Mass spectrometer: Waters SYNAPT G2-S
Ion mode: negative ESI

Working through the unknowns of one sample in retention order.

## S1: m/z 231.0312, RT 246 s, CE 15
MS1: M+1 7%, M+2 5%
52.053 | 3,
76.982 | 3,
105.856 | 3,
107.087 | 17 (C8H11-),
109.065 | 4 (C7H9O-),
118.944 | 4,
130.846 | 5,
151.075 | 100 (C9H11O2-),
152.080 | 12,
171.158 | 3,
193.209 | 5,
220.842 | 4,
223.056 | 5,
231.033 | 19 (C9H11O5S- precursor)
-> C9H11O5S-; most likely C9H12O5S as [M-H]-. No structure assigned. Likely class: Organic sulfuric acids and derivatives. A better scan would help confirm this. Confidence 0.93.

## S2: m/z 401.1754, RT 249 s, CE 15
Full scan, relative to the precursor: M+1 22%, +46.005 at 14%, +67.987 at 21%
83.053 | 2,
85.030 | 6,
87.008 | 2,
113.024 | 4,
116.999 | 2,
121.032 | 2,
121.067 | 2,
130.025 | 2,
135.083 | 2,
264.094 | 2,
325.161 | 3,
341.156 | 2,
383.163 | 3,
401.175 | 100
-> Mass differences fit H2O to 383.163, C2H4O2 to 341.156.

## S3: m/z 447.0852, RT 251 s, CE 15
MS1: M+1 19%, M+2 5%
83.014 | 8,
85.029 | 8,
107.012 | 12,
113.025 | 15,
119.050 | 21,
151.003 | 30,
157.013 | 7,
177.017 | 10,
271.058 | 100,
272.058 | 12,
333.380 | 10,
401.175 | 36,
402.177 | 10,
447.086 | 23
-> No confident match or formula.
